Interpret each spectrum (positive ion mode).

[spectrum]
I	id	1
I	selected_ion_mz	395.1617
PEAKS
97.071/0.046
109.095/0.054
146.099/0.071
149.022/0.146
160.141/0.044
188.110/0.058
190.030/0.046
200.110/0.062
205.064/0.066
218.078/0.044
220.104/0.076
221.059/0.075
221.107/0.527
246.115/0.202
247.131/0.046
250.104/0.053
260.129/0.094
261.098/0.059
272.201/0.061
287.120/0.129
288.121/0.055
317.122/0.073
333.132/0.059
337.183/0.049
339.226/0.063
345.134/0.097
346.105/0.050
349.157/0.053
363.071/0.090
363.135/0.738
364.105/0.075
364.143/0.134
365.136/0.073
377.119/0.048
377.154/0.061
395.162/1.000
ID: Mass differences fit CH4O to 363.135. Ranked ion formulas (unconfirmed): C19H27N2O5S+ (score 0.47, explains 80%). Observed at 3.5 min.

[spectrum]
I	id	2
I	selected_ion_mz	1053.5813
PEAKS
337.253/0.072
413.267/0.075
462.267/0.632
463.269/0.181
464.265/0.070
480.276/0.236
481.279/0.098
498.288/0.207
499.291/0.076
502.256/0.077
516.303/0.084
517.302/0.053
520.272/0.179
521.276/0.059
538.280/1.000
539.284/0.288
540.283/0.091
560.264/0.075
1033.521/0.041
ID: Composition C52H90N2NaO14S2+; not identified further. Some main peaks are unassigned, so the spectrum may be mixed. Observed at 4.3 min.

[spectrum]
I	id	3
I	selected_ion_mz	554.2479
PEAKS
119.089/0.006
126.023/0.009
148.010/0.007
159.116/0.005 [C12H15+]
184.079/0.012
206.081/0.007 [C11H12NO3+]
208.063/0.010
349.093/0.006 [C17H17O8+]
462.267/0.008
484.264/0.010
500.218/0.029 [C29H30N3O5+ (3 H2O lost)]
501.211/0.008
518.217/0.036
519.225/0.010
536.120/0.010
536.239/0.103 [C29H34N3O7+ (H2O lost)]
537.168/0.011
537.239/0.048
538.191/0.010
538.231/0.016
538.292/0.007
554.247/1.000 [C29H36N3O8+ precursor]
ID: Tentative composition C29H36N3O8+. A better scan would help confirm this. (p = 0.75). Observed at 4.3 min.

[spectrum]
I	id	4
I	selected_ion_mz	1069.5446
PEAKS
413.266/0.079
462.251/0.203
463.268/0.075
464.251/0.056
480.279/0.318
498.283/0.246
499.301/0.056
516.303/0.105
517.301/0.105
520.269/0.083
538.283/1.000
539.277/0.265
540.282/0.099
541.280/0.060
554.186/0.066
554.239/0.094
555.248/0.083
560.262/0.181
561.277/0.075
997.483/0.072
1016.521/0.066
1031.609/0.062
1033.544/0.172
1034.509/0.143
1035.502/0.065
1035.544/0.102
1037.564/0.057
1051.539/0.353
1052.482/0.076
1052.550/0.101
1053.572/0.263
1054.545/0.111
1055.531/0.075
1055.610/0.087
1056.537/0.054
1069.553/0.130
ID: Composition C52H90KN2O14S2+; not identified further. This ion alone may not settle the call. Observed at 4.3 min.

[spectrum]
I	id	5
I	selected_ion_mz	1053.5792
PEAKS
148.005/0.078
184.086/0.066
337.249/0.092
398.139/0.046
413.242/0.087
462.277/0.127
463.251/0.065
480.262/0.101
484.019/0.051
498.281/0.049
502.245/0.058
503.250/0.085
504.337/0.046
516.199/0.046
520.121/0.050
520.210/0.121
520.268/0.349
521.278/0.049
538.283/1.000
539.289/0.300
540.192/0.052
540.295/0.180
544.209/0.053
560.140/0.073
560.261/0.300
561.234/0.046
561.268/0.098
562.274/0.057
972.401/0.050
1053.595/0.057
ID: Composition C52H90N2NaO14S2+; not identified further. A better scan would help confirm this. Some main peaks are unassigned, so the spectrum may be mixed. Observed at 4.5 min.

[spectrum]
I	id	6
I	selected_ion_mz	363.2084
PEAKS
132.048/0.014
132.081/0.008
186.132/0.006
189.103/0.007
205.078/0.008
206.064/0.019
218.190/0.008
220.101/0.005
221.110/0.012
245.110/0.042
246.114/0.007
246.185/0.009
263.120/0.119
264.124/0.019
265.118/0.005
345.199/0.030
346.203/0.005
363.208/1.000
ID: Mass differences fit H2O to 345.199. Fragments with one fitting formula: 132.081 C9H10N+. Ranked ion formulas (unconfirmed): C20H31N2O2S+ (score 0.41, explains 82%). Observed at 4.6 min.

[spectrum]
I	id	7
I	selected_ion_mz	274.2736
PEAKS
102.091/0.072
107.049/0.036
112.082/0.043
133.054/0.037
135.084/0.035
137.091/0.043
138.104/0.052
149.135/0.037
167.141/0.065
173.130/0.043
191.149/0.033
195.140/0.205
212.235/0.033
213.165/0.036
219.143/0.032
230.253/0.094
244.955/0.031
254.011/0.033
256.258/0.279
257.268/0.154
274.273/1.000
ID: Tentative composition C16H36NO2+. Observed at 4.8 min.

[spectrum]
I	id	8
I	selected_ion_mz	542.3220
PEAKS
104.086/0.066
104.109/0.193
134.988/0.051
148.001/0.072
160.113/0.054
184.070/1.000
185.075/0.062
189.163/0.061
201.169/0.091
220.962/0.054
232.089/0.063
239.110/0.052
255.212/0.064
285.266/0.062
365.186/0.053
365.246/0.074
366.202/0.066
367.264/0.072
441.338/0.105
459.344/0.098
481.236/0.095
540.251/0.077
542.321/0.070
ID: Composition C28H49NO7P+; not identified further. Observed at 5.5 min.

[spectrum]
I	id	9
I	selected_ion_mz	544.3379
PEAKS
104.107/0.207 [C5H14NO+]
124.999/0.048 [C2H6O4P+]
184.073/1.000
185.075/0.046
483.247/0.114
484.252/0.040
544.344/0.058 [C28H51NO7P+ precursor]
ID: Probably LPC 20:4, C28H50NO7P, as [M+H]+. (p = 0.88). Observed at 5.8 min.

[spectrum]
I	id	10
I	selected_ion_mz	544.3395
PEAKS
104.107/0.197 [C5H14NO+]
125.001/0.061 [C2H6O4P+]
146.984/0.055 [C4H4O4P+]
184.072/1.000
185.073/0.048
483.247/0.105
544.340/0.075 [C28H51NO7P+ precursor]
ID: Probably LPC 20:4, C28H50NO7P, as [M+H]+. (p = 0.71). Observed at 5.8 min.

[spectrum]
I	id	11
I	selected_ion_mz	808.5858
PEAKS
109.098/0.041
146.982/0.749
184.074/1.000
185.078/0.051
465.247/0.046
603.530/0.180
604.534/0.086
605.529/0.053
625.457/0.086 [C36H66O6P+ (C10H17NO2 lost)]
625.519/0.342
626.522/0.159
627.512/0.060
749.503/0.190 [C43H74O8P+ (C3H9N lost)]
750.520/0.127
808.580/0.294 [C46H83NO8P+ precursor]
ID: Probably PC 38:5, C46H82NO8P, as [M+H]+. A better scan would help confirm this. (p = 0.85). Observed at 5.8 min.

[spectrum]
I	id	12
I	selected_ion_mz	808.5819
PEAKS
146.981/0.759
184.073/1.000
185.081/0.110 [C9H13O4+]
603.500/0.080 [C38H67O5+]
603.541/0.177
604.534/0.076
625.515/0.278
626.521/0.136 [C37H73NO4P+ (C9H10O4 lost)]
749.506/0.255 [C43H74O8P+ (C3H9N lost)]
750.509/0.124
751.499/0.042
808.585/0.245 [C46H83NO8P+ precursor]
ID: Probably PC 38:5, C46H82NO8P, as [M+H]+. A better scan would help confirm this. (p = 0.85). Observed at 6.0 min.

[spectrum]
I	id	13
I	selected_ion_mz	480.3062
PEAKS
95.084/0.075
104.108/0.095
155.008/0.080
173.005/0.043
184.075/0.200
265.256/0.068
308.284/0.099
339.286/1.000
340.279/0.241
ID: Composition C23H47NO7P+; not identified further. A better scan would help confirm this. Observed at 6.0 min.

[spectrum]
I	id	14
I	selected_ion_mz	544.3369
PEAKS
104.107/0.390 [C5H14NO+]
142.941/0.117
146.981/0.342 [C2H5NaO4P+]
184.070/0.221
189.164/0.042 [C14H21+]
339.288/0.184
340.298/0.086
441.239/0.042 [C21H39NaO6P+ (C5H13NO lost)]
485.262/1.000 [C23H43NaO7P+ (C3H9N lost)]
486.268/0.285
544.334/0.136 [C26H52NNaO7P+ precursor]
ID: Likely formula C26H52NO7P ([M+Na]+, ion C26H52NNaO7P+). (p = 0.95). Observed at 6.0 min.

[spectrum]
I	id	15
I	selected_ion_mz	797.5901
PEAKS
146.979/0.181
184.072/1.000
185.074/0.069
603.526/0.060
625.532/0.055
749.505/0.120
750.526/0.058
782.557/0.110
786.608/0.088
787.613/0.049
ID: Tentative composition C45H83NO8P+. Observed at 6.5 min.

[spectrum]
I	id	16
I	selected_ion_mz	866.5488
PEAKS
104.107/0.059 [C5H14NO+]
146.983/0.436 [C4H4O4P+]
184.074/1.000
264.025/0.050
398.152/0.044
502.320/0.062 [C22H48NO11+]
506.353/0.053
603.518/0.066
604.467/0.047 [C33H67NO6P+]
604.539/0.052 [C35H75NO4P+]
605.548/0.058 [C39H73O4+]
625.512/0.175
626.502/0.077 [C33H74NO5P2+]
627.478/0.042
627.531/0.053
721.511/0.041
749.439/0.081 [C34H71O13P2+ (C6H15NO lost)]
749.518/0.137
750.542/0.044 [C36H82NO10P2+ (C4H4O4 lost)]
751.430/0.045
808.581/0.310
809.436/0.064
809.583/0.231
810.551/0.065
810.608/0.048
ID: Likely formula C20H41O7P ([2M+NH4]+, ion C40H86NO14P2+). This ion alone may not settle the call. (p = 0.77). Observed at 6.7 min.

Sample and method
Source given for the study: animalia
MS platform: maXis
Preparation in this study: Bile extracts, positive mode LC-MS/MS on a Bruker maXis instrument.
Material: bile
Method: positive mode LC-MS/MS, maXis
Project: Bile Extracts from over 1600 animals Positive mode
Keywords: Bile Acids, Animals, Bile Salts
